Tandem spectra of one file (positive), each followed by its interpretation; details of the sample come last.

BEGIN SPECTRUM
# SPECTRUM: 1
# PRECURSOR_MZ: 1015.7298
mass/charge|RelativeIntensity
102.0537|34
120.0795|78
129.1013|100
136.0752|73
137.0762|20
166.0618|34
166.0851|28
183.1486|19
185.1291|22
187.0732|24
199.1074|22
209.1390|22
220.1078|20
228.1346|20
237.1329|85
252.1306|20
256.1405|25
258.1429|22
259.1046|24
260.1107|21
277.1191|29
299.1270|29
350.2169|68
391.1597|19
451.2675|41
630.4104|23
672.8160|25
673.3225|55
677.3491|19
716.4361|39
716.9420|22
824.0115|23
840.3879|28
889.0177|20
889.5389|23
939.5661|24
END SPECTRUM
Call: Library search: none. No formula scored well. Low-mass fragments fit 102.0537 C4H8NO2+. tR 395 s.

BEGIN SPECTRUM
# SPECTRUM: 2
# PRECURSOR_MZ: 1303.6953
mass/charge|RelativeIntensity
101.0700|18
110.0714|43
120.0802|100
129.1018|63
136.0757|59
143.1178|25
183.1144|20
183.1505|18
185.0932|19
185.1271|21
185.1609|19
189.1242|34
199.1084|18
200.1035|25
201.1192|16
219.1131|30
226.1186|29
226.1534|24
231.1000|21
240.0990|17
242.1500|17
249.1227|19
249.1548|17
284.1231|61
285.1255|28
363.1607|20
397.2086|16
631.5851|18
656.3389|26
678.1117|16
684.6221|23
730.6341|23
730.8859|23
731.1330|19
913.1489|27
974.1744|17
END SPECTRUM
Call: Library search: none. No formula scored well. Low-mass fragments fit 120.0802 C8H10N+, 101.0700 C4H9N2O+. Commonly read as 120.0802 (phenylalanine immonium), though other structures fit. tR 397 s.

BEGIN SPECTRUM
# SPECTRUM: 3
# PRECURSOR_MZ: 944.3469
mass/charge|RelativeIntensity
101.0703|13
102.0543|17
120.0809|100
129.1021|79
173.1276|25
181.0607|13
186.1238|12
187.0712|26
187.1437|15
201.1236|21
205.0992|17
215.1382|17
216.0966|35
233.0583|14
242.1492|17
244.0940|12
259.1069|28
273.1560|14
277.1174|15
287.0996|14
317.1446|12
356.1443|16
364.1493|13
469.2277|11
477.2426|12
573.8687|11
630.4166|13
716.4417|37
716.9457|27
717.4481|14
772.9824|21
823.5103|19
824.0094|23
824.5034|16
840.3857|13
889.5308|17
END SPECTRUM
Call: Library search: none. No formula scored well. Low-mass fragments fit 120.0809 C8H10N+, 102.0543 C4H8NO2+, 101.0703 C4H9N2O+. Commonly read as 120.0809 (phenylalanine immonium), though other structures fit. tR 398 s.

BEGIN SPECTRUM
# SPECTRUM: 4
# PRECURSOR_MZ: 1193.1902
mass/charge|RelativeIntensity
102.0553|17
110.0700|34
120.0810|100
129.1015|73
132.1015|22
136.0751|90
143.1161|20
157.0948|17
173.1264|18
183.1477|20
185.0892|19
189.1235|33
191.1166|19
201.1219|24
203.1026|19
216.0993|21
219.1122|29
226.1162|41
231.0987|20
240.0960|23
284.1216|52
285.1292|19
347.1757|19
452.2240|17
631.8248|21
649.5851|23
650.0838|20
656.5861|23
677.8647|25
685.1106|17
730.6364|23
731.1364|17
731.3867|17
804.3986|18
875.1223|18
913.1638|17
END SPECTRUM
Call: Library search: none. No formula scored well. Low-mass fragments fit 120.0810 C8H10N+, 102.0553 C4H8NO2+. Commonly read as 120.0810 (phenylalanine immonium), though other structures fit. tR 397 s.

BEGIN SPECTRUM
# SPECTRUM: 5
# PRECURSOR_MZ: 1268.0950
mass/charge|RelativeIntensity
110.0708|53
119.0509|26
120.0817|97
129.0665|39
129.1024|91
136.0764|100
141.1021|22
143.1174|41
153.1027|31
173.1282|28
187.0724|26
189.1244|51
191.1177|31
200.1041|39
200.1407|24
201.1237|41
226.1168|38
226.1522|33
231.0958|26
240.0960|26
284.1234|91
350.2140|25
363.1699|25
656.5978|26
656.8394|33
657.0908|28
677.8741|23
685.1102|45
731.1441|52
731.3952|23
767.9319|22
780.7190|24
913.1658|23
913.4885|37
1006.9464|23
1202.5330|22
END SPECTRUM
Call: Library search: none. No formula scored well. Low-mass fragments fit 153.1027 C8H13N2O+, 136.0764 C8H10NO+, 120.0817 C8H10N+. Commonly read as 136.0764 (tyrosine immonium), 120.0817 (phenylalanine immonium), though other structures fit. tR 397 s.

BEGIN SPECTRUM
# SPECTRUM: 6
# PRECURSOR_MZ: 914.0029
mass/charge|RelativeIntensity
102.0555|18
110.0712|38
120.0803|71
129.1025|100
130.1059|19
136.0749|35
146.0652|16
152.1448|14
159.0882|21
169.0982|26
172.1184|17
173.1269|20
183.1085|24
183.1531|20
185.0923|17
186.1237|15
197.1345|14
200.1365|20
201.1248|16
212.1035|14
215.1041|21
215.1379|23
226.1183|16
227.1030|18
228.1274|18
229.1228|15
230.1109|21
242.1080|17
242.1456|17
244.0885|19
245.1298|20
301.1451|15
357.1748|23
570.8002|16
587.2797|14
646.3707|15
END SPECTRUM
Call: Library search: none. No formula scored well. Low-mass fragments fit 120.0803 C8H10N+, 102.0555 C4H8NO2+. Commonly read as 120.0803 (phenylalanine immonium), though other structures fit. tR 393 s.

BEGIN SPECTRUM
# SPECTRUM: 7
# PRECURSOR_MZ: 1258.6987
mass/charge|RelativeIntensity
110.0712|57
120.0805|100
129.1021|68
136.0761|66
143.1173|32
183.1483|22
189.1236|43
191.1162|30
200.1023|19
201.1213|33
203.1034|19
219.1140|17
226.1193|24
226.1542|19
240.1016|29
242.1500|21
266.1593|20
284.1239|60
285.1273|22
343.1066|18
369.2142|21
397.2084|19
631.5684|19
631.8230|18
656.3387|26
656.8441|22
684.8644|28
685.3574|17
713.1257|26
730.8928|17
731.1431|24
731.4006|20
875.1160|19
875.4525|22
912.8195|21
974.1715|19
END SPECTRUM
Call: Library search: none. No formula scored well. Low-mass fragments fit 136.0761 C8H10NO+, 120.0805 C8H10N+. Commonly read as 136.0761 (tyrosine immonium), 120.0805 (phenylalanine immonium), though other structures fit. tR 396 s.

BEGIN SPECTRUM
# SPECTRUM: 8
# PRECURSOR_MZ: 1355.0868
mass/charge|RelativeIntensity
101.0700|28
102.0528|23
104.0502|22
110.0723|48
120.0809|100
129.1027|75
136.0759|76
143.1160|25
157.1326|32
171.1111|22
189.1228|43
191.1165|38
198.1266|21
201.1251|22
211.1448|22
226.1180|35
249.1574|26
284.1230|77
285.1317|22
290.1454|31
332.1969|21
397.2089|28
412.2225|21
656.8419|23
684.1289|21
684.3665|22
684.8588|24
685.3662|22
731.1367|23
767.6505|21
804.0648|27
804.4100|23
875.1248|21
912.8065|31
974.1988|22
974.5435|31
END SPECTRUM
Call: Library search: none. No formula scored well. Low-mass fragments fit 129.1027 C6H13N2O+, 120.0809 C8H10N+, 104.0502 C7H6N+, 101.0700 C4H9N2O+. Commonly read as 120.0809 (phenylalanine immonium), though other structures fit. tR 395 s.

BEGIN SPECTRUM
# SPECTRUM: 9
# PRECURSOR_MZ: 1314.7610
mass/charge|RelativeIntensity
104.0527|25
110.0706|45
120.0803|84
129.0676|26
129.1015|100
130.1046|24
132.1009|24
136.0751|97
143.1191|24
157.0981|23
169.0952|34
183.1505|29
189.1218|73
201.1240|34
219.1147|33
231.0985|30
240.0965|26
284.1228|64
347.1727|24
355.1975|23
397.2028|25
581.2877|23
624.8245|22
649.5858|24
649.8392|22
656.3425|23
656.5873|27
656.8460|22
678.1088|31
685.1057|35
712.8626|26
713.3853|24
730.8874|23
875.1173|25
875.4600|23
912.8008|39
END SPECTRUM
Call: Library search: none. No formula scored well. Low-mass fragments fit 120.0803 C8H10N+. Commonly read as 120.0803 (phenylalanine immonium), though other structures fit. tR 399 s.

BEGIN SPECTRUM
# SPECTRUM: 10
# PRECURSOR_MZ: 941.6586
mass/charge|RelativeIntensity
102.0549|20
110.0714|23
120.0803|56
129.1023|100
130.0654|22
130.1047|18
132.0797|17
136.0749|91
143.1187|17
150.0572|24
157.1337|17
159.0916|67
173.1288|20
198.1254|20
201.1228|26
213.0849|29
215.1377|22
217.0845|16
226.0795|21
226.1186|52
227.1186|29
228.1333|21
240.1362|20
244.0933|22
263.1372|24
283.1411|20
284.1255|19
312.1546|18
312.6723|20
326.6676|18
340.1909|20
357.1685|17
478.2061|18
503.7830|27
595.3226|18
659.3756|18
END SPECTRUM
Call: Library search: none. No formula scored well. Low-mass fragments fit 143.1187 C7H15N2O+, 130.0654 C9H8N+, 120.0803 C8H10N+, 102.0549 C4H8NO2+. Commonly read as 130.0654 (indole methylene), 120.0803 (phenylalanine immonium), though other structures fit. tR 388 s.

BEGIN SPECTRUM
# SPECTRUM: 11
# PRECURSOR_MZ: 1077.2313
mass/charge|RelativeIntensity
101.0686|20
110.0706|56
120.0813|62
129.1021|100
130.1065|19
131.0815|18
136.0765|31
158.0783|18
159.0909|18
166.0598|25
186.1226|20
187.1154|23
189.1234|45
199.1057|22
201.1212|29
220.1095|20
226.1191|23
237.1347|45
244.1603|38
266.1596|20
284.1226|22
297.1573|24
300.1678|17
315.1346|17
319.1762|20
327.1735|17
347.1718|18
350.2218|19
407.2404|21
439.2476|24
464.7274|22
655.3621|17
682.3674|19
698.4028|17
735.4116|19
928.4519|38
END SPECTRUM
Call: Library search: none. No formula scored well. Low-mass fragments fit 159.0909 C10H11N2+, 136.0765 C8H10NO+, 120.0813 C8H10N+. Commonly read as 159.0909 (tryptophan immonium), 136.0765 (tyrosine immonium), 120.0813 (phenylalanine immonium), though other structures fit. tR 392 s.

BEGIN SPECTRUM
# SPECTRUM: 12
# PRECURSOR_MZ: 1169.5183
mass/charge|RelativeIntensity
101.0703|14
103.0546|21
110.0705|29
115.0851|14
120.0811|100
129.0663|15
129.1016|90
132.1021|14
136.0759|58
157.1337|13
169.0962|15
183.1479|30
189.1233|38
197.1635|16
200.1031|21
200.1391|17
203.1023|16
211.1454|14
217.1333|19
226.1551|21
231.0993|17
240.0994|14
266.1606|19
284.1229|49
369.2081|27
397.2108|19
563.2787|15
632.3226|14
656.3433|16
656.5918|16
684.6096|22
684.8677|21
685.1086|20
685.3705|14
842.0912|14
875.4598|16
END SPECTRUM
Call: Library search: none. No formula scored well. Low-mass fragments fit 120.0811 C8H10N+, 115.0851 C5H11N2O+, 103.0546 C8H7+, 101.0703 C4H9N2O+. Commonly read as 120.0811 (phenylalanine immonium), though other structures fit. tR 394 s.

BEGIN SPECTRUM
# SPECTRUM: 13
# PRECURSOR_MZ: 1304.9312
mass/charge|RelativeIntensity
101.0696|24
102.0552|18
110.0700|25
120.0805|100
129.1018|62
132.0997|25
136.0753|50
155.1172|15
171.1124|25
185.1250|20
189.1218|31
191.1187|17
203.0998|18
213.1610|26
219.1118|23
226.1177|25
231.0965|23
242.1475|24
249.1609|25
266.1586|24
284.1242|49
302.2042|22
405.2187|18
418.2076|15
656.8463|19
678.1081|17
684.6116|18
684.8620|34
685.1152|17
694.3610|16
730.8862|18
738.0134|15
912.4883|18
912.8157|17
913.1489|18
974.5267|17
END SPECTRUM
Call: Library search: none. No formula scored well. Low-mass fragments fit 120.0805 C8H10N+, 102.0552 C4H8NO2+, 101.0696 C4H9N2O+. Commonly read as 120.0805 (phenylalanine immonium), though other structures fit. tR 399 s.

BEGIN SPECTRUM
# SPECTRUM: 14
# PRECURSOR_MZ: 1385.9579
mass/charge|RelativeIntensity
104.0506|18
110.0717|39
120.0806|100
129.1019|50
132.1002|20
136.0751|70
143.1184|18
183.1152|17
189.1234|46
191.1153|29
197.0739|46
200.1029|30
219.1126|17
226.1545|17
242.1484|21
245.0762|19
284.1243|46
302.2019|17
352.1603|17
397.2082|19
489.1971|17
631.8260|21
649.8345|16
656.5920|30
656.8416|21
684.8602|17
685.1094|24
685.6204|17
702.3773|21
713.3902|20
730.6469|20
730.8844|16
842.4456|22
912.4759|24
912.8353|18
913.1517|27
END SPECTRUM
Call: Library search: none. No formula scored well. Low-mass fragments fit 143.1184 C7H15N2O+, 120.0806 C8H10N+. Commonly read as 120.0806 (phenylalanine immonium), though other structures fit. tR 399 s.

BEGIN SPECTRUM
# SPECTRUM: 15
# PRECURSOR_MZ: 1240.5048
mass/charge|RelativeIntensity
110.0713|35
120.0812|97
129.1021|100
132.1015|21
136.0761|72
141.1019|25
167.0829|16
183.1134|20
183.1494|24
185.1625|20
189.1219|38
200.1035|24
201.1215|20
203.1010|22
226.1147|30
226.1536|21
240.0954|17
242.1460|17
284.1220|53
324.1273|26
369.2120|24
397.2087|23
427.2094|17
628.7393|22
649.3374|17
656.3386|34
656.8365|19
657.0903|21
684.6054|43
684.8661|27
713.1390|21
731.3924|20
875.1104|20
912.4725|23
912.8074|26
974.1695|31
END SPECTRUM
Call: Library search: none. No formula scored well. Low-mass fragments fit 136.0761 C8H10NO+, 120.0812 C8H10N+. Commonly read as 136.0761 (tyrosine immonium), 120.0812 (phenylalanine immonium), though other structures fit. tR 397 s.

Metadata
Source: Homo sapiens
Instrument: maXis
Material: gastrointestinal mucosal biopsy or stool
Method: aqueous extract, maXis
Project: Human dataset
Keywords: Human, Gastrointestinal tract
